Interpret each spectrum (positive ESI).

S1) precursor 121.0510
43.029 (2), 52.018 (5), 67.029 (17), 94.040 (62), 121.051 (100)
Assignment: [M+H]+ of C5H4N4, probably Purine, c1ncc2nc[nH]c2n1. (p = 0.86).
Peak assignments: 52.018 = C3H2N+ | 67.029 = C3H3N2+ | 94.040 = C4H4N3+ | 121.051 = C5H5N4+ precursor
Structure candidates for C5H4N4 [M+H]+, most likely first: Purine, c1ncc2nc[nH]c2n1: 86% | none of these: 14%

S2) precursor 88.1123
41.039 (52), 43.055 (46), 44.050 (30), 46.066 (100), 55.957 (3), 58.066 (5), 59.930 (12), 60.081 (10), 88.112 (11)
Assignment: Ion C5H14N+, likely [M+H]+ of C5H13N; structure open. Class: Organonitrogen compounds. (p = 0.89).
Peak assignments: 41.039 = C3H5+ | 43.055 = C3H7+ | 44.050 = C2H6N+ | 46.066 = C2H8N+ | 58.066 = C3H8N+ | 60.081 = C3H10N+ | 88.112 = C5H14N+ precursor
Structure candidates for C5H13N [M+H]+, most likely first: N-ethylpropan-1-amine, CCCNCC: 16% | N,N-dimethylpropan-1-amine, CCCN(C)C: 8% | N-ethylpropan-2-amine, CCNC(C)C: 4% | methanidyl-methyl-propan-2-ylazanium, [CH2-][NH+](C)C(C)C: 3% | none of these: 69%

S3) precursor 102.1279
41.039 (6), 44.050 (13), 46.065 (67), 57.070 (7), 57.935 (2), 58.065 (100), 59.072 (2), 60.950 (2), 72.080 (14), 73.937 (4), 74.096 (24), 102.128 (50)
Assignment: [M+H]+ of C6H15N, probably Triethylamine, CCN(CC)CC. Class: Organonitrogen compounds. (p = 0.80).
Peak assignments: 41.039 = C3H5+ | 44.050 = C2H6N+ | 46.065 = C2H8N+ | 57.070 = C4H9+ | 58.065 = C3H8N+ | 72.080 = C4H10N+ | 74.096 = C4H12N+ | 102.128 = C6H16N+ precursor
Structure candidates for C6H15N [M+H]+, most likely first: Triethylamine, CCN(CC)CC: 80% | none of these: 20%

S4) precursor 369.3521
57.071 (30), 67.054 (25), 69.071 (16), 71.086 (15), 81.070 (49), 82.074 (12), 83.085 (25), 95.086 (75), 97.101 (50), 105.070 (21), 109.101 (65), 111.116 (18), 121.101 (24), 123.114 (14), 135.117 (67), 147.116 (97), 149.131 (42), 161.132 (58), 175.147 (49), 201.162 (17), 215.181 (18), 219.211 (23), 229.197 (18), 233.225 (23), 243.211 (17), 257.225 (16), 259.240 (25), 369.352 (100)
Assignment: Tentatively 5-beta-cholestan-3-beta,6-beta-diol, CC(C)CCCC(C)C1CCC2C3CC(O)C4CC(O)CCC4(C)C3CCC12C or a related isomer (C27H48O2, [M+H-2H2O]+). Class: Steroids and steroid derivatives. (p = 0.66).
Peak assignments: 67.054 = C5H7+ | 69.071 = C5H9+ | 71.086 = C5H11+ | 81.070 = C6H9+ | 83.085 = C6H11+ | 95.086 = C7H11+ | 97.101 = C7H13+ | 105.070 = C8H9+ | 109.101 = C8H13+ | 111.116 = C8H15+ | 121.101 = C9H13+ | 135.117 = C10H15+ | 147.116 = C11H15+ | 161.132 = C12H17+ | 175.147 = C13H19+ | 219.211 = C16H27+ | 233.225 = C17H29+ | 243.211 = C18H27+ | 257.225 = C19H29+ | 369.352 = C27H45+ precursor
Structure candidates, most likely first: Cholesterol, CC(C)CCCC(C)C1CCC2C3CC=C4CC(O)CCC4(C)C3CCC12C as [M+H-H2O]+: 30% | 5-beta-cholestan-3-beta,6-beta-diol, CC(C)CCCC(C)C1CCC2C3CC(O)C4CC(O)CCC4(C)C3CCC12C as [M+H-2H2O]+: 5% | none of these: 65%

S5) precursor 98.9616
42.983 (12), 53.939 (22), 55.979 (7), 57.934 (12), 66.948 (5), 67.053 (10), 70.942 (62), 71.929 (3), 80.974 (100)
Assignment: Reads as inorganic or metal-containing ion. (p = 0.80).

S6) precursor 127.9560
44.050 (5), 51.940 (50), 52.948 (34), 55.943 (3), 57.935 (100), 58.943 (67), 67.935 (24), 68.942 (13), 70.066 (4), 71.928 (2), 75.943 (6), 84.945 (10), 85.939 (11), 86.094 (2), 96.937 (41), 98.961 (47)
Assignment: Reads as inorganic or metal-containing ion. (p = 0.80).

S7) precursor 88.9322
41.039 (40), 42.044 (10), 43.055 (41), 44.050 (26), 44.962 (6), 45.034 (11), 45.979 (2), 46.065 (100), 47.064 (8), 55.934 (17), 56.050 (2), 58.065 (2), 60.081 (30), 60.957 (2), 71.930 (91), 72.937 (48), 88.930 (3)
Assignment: Probably not a sample metabolite as such: iron adduct ion, FeHO2+. (p = 0.97).

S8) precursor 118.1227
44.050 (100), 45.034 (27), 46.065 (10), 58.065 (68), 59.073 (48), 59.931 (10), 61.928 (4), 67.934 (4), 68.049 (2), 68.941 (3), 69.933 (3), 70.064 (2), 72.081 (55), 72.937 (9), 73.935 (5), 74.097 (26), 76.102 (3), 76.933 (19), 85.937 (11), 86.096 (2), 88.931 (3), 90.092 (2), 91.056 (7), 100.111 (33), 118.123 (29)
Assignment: [M+H]+ of C6H15NO, probably N,N-Diethylethanolamine, CCN(CC)CCO. Class: Organonitrogen compounds. (p = 0.78).
Peak assignments: 44.050 = C2H6N+ | 45.034 = C2H5O+ | 46.065 = C2H8N+ | 58.065 = C3H8N+ | 72.081 = C4H10N+ | 74.097 = C4H12N+ | 100.111 = C6H14N+ | 118.123 = C6H16NO+ precursor
Structure candidates for C6H15NO [M+H]+, most likely first: N,N-Diethylethanolamine, CCN(CC)CCO: 78% | none of these: 22%

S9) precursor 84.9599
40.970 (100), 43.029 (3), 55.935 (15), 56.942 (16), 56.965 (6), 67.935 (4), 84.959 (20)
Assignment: Reads as inorganic or metal-containing ion. (p = 0.80).

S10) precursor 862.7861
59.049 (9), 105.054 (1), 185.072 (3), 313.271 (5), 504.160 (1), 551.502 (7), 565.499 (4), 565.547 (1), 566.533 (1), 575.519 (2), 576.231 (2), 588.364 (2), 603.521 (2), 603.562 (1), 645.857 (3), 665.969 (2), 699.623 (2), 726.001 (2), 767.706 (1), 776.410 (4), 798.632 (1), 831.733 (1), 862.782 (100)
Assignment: By mass alone: 105.054 C4H9O3+, 59.049 C3H7O+.

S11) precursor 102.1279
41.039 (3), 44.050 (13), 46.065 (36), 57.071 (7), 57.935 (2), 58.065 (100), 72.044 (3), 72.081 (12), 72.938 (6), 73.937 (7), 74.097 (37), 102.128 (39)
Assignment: [M+H]+ of C6H15N, probably Triethylamine, CCN(CC)CC. Class: Organonitrogen compounds. (p = 0.80).
Peak assignments: 44.050 = C2H6N+ | 46.065 = C2H8N+ | 58.065 = C3H8N+ | 72.081 = C4H10N+ | 74.097 = C4H12N+ | 102.128 = C6H16N+ precursor
Structure candidates for C6H15N [M+H]+, most likely first: Triethylamine, CCN(CC)CC: 80% | none of these: 20%

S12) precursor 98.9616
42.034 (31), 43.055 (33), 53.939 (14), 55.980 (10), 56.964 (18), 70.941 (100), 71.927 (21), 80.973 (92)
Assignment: Reads as inorganic or metal-containing ion. (p = 0.80).

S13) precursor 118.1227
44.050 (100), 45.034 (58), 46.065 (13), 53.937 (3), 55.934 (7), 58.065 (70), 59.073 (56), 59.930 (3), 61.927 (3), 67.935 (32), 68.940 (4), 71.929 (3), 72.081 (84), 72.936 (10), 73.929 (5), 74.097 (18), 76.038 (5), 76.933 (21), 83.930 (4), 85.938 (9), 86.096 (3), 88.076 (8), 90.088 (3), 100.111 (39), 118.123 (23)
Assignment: [M+H]+ of C6H15NO, probably N,N-Diethylethanolamine, CCN(CC)CCO. Class: Organonitrogen compounds. (p = 0.78).
Peak assignments: 44.050 = C2H6N+ | 45.034 = C2H5O+ | 46.065 = C2H8N+ | 58.065 = C3H8N+ | 72.081 = C4H10N+ | 74.097 = C4H12N+ | 88.076 = C4H10NO+ | 100.111 = C6H14N+ | 118.123 = C6H16NO+ precursor
Structure candidates for C6H15NO [M+H]+, most likely first: N,N-Diethylethanolamine, CCN(CC)CCO: 78% | none of these: 22%

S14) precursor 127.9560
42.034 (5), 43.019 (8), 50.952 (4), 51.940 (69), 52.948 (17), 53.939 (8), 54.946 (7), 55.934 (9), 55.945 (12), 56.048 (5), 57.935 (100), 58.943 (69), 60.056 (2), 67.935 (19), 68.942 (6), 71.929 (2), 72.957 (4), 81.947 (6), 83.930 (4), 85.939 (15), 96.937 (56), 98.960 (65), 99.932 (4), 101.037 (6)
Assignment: Reads as inorganic or metal-containing ion. (p = 0.80).

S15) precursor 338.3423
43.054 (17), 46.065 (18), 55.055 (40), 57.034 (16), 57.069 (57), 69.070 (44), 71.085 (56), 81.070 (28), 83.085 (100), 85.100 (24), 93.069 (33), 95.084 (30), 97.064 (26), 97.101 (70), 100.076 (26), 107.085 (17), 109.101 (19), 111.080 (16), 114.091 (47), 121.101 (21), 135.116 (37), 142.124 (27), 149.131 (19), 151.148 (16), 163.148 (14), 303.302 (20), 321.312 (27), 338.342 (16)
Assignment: A weak lead: FA 22:1 amide, C22H43NO, [M+H]+. (p = 0.57).
Peak assignments: 43.054 = C3H7+ | 46.065 = C2H8N+ | 55.055 = C4H7+ | 57.034 = C3H5O+ | 57.069 = C4H9+ | 69.070 = C5H9+ | 71.085 = C5H11+ | 81.070 = C6H9+ | 83.085 = C6H11+ | 85.100 = C6H13+ | 93.069 = C7H9+ | 97.064 = C6H9O+ | 97.101 = C7H13+ | 100.076 = C5H10NO+ | 107.085 = C8H11+ | 109.101 = C8H13+ | 111.080 = C7H11O+ | 114.091 = C6H12NO+ | 121.101 = C9H13+ | 135.116 = C10H15+ | 151.148 = C11H19+ | 163.148 = C12H19+ | 338.342 = C22H44NO+ precursor

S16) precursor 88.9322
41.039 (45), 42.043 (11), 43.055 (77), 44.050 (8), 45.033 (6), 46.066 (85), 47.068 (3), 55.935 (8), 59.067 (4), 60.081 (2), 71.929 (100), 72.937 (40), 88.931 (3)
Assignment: Probably not a sample metabolite as such: iron adduct ion, FeHO2+. (p = 0.97).

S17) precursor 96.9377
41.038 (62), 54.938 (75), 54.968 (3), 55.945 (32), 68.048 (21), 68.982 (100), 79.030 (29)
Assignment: Reads as inorganic or metal-containing ion. (p = 0.80).

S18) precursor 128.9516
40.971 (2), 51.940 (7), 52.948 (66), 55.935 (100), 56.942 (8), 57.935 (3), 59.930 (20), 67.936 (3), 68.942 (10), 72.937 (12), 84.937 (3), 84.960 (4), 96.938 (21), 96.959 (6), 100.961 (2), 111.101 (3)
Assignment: Reads as inorganic or metal-containing ion. (p = 0.80).

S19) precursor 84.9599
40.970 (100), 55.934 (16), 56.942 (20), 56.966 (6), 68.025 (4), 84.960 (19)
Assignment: Reads as inorganic or metal-containing ion. (p = 0.80).

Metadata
Sample origin: Homo sapiens
MS platform: 6545 Q-TOF LC/MS
Study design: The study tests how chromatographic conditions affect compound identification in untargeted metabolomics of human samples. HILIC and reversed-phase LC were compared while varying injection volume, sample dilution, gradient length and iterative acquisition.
Dose: 15 uL injection
Dataset: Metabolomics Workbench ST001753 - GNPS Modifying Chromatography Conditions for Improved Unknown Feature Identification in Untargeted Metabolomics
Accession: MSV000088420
